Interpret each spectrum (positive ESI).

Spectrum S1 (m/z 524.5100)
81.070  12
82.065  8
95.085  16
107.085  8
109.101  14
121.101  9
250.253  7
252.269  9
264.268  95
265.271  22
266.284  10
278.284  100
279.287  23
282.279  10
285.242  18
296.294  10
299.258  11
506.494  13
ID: Fragments with one fitting formula: 109.101 C8H13+, 95.085 C7H11+, 81.070 C6H9+. It comes off at 575 s.

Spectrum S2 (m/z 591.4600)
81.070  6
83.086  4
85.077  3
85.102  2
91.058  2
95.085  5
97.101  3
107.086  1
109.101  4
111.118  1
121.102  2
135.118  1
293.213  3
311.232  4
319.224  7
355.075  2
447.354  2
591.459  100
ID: Ion formula probably C34H64NaO6+. It comes off at 581 s.

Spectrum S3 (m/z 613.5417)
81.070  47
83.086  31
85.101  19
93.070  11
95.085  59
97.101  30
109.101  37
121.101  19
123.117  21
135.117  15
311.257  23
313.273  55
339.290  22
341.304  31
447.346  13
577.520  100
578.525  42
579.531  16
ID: Assigned ions: 577.520 C37H69O4+, 313.273 C19H37O3+, 95.085 C7H11+. Tentatively CCCCCCCCCCCCCCCC(=O)OC(CCCCCCCCCCC)CCCCCC(=O)OCC(O)CO or a related isomer (C37H72O6, [M+H]+). Estimated probability 0.52. It comes off at 583 s.

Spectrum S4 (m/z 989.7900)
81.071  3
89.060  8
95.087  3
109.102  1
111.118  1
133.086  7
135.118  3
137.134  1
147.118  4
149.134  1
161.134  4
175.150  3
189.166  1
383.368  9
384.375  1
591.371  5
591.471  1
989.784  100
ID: Ion formula probably C54H110NaO13+. Another ion of the same compound would help confirm this. Estimated probability 0.73. It comes off at 574 s.

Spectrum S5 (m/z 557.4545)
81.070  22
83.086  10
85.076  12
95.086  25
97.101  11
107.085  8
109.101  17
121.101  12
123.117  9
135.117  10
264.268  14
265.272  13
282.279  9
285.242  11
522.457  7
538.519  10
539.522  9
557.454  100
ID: Fragments with one fitting formula: 109.101 C8H13+, 95.086 C7H11+, 81.070 C6H9+. It comes off at 584 s.

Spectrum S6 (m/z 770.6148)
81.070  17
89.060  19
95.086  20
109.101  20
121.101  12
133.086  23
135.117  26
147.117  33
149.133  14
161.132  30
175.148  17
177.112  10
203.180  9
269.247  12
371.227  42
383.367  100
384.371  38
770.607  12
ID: Fragments with one fitting formula: 161.132 C12H17+, 147.117 C11H15+, 95.086 C7H11+. It comes off at 576 s.

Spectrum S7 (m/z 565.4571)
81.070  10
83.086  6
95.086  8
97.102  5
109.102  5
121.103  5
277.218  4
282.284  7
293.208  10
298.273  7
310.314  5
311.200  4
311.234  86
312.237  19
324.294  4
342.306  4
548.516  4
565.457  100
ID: Fragments with one fitting formula: 95.086 C7H11+, 83.086 C6H11+, 81.070 C6H9+. It comes off at 574 s.

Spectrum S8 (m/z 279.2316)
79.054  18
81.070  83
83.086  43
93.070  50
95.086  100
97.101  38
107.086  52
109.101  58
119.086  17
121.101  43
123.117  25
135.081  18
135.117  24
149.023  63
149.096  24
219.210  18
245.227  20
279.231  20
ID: The ion is C18H31O2+. Likely class: Fatty Acyls. Estimated probability 1.00. It comes off at 573 s.

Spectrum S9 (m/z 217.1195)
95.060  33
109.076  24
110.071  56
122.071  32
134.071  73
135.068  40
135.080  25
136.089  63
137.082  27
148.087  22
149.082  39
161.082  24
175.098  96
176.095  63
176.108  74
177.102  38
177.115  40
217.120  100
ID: Ion formula probably C10H13N6+. A better scan would help confirm this. Estimated probability 0.71. It comes off at 572 s.

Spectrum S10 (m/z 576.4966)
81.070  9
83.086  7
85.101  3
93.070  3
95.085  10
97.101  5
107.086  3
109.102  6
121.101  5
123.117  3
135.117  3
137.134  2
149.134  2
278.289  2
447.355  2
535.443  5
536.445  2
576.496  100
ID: Ion formula probably C36H66NO4+. Another ion of the same compound would help confirm this. Estimated probability 0.65. It comes off at 582 s.

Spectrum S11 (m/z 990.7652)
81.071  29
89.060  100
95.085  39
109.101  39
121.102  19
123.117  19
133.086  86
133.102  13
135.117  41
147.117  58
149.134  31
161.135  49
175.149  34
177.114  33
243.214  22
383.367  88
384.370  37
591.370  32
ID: Fragments with one fitting formula: 147.117 C11H15+, 109.101 C8H13+, 89.060 C4H9O2+. Possible markers: 89.060 (polyethylene glycol unit). It comes off at 572 s.

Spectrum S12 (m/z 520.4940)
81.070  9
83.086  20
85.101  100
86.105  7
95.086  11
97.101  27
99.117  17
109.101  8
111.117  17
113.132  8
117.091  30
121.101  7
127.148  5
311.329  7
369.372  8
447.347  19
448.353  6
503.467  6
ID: Fragments with one fitting formula: 97.101 C7H13+, 85.101 C6H13+, 83.086 C6H11+. It comes off at 579 s.

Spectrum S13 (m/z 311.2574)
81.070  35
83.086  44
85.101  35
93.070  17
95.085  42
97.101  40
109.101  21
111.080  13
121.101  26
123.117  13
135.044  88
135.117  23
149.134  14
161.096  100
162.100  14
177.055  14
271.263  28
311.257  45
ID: Peaks explained: 161.096 C11H13O+, 97.101 C7H13+, 95.085 C7H11+, 85.101 C6H13+, 83.086 C6H11+, 81.070 C6H9+. The ion is C19H35O3+. Estimated probability 0.95. It comes off at 577 s.

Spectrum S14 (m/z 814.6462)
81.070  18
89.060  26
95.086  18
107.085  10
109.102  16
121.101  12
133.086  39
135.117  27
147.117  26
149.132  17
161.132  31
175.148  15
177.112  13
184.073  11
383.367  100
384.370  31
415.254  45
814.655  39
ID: Fragments with one fitting formula: 161.132 C12H17+, 147.117 C11H15+, 89.060 C4H9O2+. Possible markers: 89.060 (polyethylene glycol unit). It comes off at 576 s.

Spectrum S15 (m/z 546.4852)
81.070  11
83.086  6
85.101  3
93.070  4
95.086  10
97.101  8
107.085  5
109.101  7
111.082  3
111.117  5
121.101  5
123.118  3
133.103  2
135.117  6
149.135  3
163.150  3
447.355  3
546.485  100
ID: Probably Cer 33:1;O2, C33H65NO3, as [M+Na]+. Another ion of the same compound would help confirm this. Estimated probability 0.79. It comes off at 584 s.

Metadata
The study covers: Homo sapiens, Propionibacterium acnes
Mass spectrometer: Q Exactive
Preparation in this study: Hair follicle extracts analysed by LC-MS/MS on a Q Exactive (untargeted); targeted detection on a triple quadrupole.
Project: hair follicles propimycin detection
